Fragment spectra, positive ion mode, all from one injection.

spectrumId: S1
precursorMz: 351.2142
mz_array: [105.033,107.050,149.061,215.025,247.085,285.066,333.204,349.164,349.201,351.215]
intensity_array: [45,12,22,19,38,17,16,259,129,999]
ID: Tentative composition C18H32NaO5+. Retention time: 4.2 min.

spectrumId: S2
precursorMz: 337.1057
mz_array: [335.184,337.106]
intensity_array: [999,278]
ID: Tentative composition C18H18NaO5+. A better scan would help confirm this. Much of the strong signal is not assigned to this ion. Retention time: 4.3 min.

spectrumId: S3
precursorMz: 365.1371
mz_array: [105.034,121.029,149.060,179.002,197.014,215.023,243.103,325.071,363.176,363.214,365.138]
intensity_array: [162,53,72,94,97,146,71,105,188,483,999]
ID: Tentative composition C20H22NaO5+. A better scan would help confirm this. Retention time: 4.3 min.

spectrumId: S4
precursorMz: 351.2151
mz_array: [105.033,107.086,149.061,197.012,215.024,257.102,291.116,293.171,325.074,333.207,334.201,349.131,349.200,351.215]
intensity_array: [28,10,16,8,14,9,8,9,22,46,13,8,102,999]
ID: Tentative composition C20H31O5+. A better scan would help confirm this. Retention time: 4.4 min.

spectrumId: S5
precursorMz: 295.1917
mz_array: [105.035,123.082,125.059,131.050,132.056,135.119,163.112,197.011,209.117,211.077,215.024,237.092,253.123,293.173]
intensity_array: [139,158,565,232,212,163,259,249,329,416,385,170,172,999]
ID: Tentative composition C17H27O4+. Retention time: 4.4 min.
Peak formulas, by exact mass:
- 105.035: C7H5O+
- 123.082: C8H11O+
- 125.059: C7H9O2+
- 131.050: C9H7O+
- 135.119: C10H15+
- 163.112: C11H15O+
- 209.117: C12H17O3+ (C5H10O lost)

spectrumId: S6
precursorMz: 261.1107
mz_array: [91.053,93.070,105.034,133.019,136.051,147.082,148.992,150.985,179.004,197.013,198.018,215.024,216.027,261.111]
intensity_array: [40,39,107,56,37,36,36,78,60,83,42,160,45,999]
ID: Tentative composition C13H18NaO4+. Another ion of the same compound would help confirm this. Retention time: 4.4 min.

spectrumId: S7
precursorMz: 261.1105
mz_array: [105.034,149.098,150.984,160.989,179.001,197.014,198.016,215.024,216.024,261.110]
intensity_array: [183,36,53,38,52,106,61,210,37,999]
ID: Tentative composition C13H18NaO4+. Another ion of the same compound would help confirm this. Retention time: 4.5 min.

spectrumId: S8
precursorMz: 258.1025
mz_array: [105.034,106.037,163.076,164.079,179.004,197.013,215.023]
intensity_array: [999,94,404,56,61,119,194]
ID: Reads as calcium adduct ion (CaC10H20NO4+). Retention time: 4.5 min.

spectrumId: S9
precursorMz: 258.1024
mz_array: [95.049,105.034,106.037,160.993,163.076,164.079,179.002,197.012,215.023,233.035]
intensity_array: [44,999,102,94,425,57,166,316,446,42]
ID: Reads as calcium adduct ion (CaC10H20NO4+). Retention time: 4.5 min.

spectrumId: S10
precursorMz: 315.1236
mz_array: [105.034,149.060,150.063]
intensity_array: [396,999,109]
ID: Tentatively Diethylene glycol dibenzoate, O=C(OCCOCCOC(=O)c1ccccc1)c1ccccc1 (C18H18O5, [M+H]+). Retention time: 4.5 min.
Peak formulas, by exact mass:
- 105.034: C7H5O+
- 149.060: C9H9O2+
Ranked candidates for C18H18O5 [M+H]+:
- 0.56 Diethylene glycol dibenzoate, O=C(OCCOCCOC(=O)c1ccccc1)c1ccccc1
- 0.44 something else

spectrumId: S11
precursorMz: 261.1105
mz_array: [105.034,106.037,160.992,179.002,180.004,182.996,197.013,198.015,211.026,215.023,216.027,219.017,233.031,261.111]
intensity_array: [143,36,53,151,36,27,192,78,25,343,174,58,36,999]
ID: Tentative composition C13H18NaO4+. Another ion of the same compound would help confirm this. Retention time: 4.6 min.

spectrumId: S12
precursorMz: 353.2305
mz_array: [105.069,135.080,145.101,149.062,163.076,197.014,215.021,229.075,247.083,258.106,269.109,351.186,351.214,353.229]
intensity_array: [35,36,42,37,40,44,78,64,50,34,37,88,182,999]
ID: Tentative composition C20H33O5+. A better scan would help confirm this. Retention time: 4.7 min.

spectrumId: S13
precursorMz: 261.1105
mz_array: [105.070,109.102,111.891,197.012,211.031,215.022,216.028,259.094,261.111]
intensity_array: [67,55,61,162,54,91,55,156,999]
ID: Tentative composition C13H18NaO4+. Retention time: 4.8 min.

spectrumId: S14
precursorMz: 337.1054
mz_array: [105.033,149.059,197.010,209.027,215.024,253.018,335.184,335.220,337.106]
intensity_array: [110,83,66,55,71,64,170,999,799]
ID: Tentative composition C18H18NaO5+. A better scan would help confirm this. Retention time: 4.8 min.

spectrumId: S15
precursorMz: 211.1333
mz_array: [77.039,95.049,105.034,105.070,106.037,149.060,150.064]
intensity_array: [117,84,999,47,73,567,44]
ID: Ion C12H19O3+, likely [M+H]+ of C12H18O3; structure open. Retention time: 4.9 min.
Peak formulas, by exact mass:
- 77.039: C6H5+
- 95.049: C6H7O+
- 105.034: C7H5O+
- 105.070: C8H9+
- 149.060: C9H9O2+ (C3H10O lost)

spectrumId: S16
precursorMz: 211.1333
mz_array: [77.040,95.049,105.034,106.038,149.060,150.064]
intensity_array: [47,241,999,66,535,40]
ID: Ion C12H19O3+, likely [M+H]+ of C12H18O3; structure open. Retention time: 5.0 min.
Peak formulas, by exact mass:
- 77.040: C6H5+
- 95.049: C6H7O+
- 105.034: C7H5O+
- 149.060: C9H9O2+ (C3H10O lost)

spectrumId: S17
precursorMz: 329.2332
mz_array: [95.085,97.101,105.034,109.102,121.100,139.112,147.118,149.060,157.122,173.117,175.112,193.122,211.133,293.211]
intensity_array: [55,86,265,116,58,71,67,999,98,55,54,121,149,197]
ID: Tentatively the lipid FA 18:2;O3 (C18H32O5, [M+H]+). Retention time: 5.0 min.
Peak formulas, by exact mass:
- 95.085: C7H11+
- 97.101: C7H13+
- 105.034: C7H5O+
- 109.102: C8H13+
- 121.100: C9H13+
- 139.112: C9H15O+
- 147.118: C11H15+
- 149.060: C9H9O2+
- 157.122: C9H17O2+
- 173.117: C9H17O3+
- 175.112: C12H15O+
- 211.133: C12H19O3+
- 293.211: C18H29O3+ (2 H2O lost)

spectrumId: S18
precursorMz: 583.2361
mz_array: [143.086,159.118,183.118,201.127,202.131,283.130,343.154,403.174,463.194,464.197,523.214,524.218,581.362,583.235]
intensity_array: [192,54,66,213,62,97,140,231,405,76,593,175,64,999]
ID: Tentative composition C26H40NaO13+. Retention time: 5.1 min.
Peak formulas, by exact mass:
- 143.086: C11H11+
- 159.118: C12H15+
- 183.118: C14H15+
- 283.130: C16H20NaO3+
- 343.154: C18H24NaO5+
- 403.174: C20H28NaO7+
- 523.214: C24H36NaO11+ (C2H4O2 lost)
- 583.235: C26H40NaO13+ (precursor)

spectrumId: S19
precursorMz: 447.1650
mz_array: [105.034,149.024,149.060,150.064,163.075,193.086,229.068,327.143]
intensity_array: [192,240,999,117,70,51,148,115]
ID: Tentative composition C23H27O9+. Retention time: 5.2 min.
Peak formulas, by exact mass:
- 105.034: C7H5O+
- 149.024: C8H5O3+
- 149.060: C9H9O2+
- 163.075: C10H11O2+
- 193.086: C11H13O3+
- 229.068: C17H9O+
- 327.143: C16H23O7+
Ranked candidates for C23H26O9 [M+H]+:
- 0.13 O=C(OCCOCCOCCOCCOC(=O)c1ccccc1C(=O)O)c1ccccc1 (in silico)
- 0.06 O=C(OCCOCCOC(=O)c1ccccc1C(=O)OCCOCCO)c1ccccc1 (in silico)
- 0.81 something else

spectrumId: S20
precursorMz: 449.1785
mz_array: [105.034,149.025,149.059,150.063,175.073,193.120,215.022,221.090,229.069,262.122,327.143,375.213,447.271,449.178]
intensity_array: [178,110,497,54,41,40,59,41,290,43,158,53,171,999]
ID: Tentative composition C21H30NaO9+. A better scan would help confirm this. Retention time: 5.2 min.
Peak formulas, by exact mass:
- 105.034: C7H5O+
- 149.025: C8H5O3+
- 175.073: C9H12NaO2+
- 193.120: C10H18NaO2+
- 449.178: C21H30NaO9+ (precursor)

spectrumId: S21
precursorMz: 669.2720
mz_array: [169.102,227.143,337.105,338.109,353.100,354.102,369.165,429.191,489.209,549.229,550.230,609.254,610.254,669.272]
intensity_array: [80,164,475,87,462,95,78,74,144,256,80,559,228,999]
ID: Tentative composition C30H46NaO15+. Retention time: 5.3 min.
Peak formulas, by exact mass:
- 169.102: C13H13+
- 369.165: C20H26NaO5+
- 429.191: C22H30NaO7+
- 489.209: C24H34NaO9+
- 609.254: C28H42NaO13+ (C2H4O2 lost)
- 669.272: C30H46NaO15+ (precursor)

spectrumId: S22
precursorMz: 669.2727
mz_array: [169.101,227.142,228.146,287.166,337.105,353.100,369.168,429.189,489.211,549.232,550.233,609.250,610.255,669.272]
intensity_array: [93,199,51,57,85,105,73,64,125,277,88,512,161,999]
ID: Tentative composition C30H46NaO15+. Retention time: 5.3 min.
Peak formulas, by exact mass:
- 287.166: C18H23O3+
- 369.168: C20H26NaO5+
- 429.189: C22H30NaO7+
- 489.211: C24H34NaO9+
- 609.250: C28H42NaO13+ (C2H4O2 lost)
- 669.272: C30H46NaO15+ (precursor)

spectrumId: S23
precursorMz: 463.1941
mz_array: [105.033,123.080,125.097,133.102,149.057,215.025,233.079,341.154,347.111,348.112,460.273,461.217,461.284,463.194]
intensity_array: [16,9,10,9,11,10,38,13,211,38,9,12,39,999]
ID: Ion C22H32NaO9+, likely [M+Na]+ of C22H32O9; structure open. A better scan would help confirm this. Retention time: 5.4 min.
Peak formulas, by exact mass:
- 123.080: C8H11O+
- 125.097: C8H13O+
- 133.102: C10H13+
- 149.057: C7H10NaO2+
- 341.154: C15H26NaO7+
- 347.111: C16H20NaO7+
- 463.194: C22H32NaO9+ (precursor)

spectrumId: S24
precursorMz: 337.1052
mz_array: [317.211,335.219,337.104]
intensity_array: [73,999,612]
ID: Tentative composition C18H18NaO5+. A better scan would help confirm this. Much of the strong signal is not assigned to this ion. Retention time: 5.4 min.

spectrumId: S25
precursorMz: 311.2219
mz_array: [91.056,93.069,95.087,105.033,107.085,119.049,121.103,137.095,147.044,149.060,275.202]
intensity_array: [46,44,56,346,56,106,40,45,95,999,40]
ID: Ion formula C18H31O4+; adduct and structure open. A better scan would help confirm this. Retention time: 5.5 min.
Peak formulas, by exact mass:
- 91.056: C7H7+
- 93.069: C7H9+
- 95.087: C7H11+
- 105.033: C7H5O+
- 107.085: C8H11+
- 119.049: C8H7O+
- 121.103: C9H13+
- 137.095: C9H13O+
- 147.044: C9H7O2+
- 149.060: C9H9O2+
- 275.202: C18H27O2+ (2 H2O lost)

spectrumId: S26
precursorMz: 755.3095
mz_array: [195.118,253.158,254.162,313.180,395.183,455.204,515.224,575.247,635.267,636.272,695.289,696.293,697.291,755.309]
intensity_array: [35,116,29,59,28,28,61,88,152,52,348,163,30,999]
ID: Losses from the precursor: C2H4O2 to 695.289, C6H12O6 to 575.247. Retention time: 5.5 min.

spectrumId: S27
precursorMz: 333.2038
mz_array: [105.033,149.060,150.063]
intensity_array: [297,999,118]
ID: Tentative composition C20H29O4+. A better scan would help confirm this. Retention time: 5.5 min.
Peak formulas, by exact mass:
- 105.033: C7H5O+
- 149.060: C9H9O2+

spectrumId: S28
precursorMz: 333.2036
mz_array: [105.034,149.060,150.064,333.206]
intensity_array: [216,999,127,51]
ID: Tentative composition C20H29O4+. A better scan would help confirm this. Retention time: 5.5 min.
Peak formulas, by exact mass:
- 105.034: C7H5O+
- 149.060: C9H9O2+
- 333.206: C20H29O4+ (precursor)

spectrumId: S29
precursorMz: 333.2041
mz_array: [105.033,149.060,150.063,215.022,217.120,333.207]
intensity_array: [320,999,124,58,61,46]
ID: Tentative composition C20H29O4+. A better scan would help confirm this. Retention time: 5.6 min.
Peak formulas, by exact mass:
- 105.033: C7H5O+
- 149.060: C9H9O2+
- 333.207: C20H29O4+ (precursor)

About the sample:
Study organism: Homo sapiens
Mass spectrometer: maXis
Preparation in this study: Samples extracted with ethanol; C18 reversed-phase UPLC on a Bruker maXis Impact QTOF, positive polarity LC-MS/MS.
Method: C18 RP-UPLC maXis Impact positive mode
Repository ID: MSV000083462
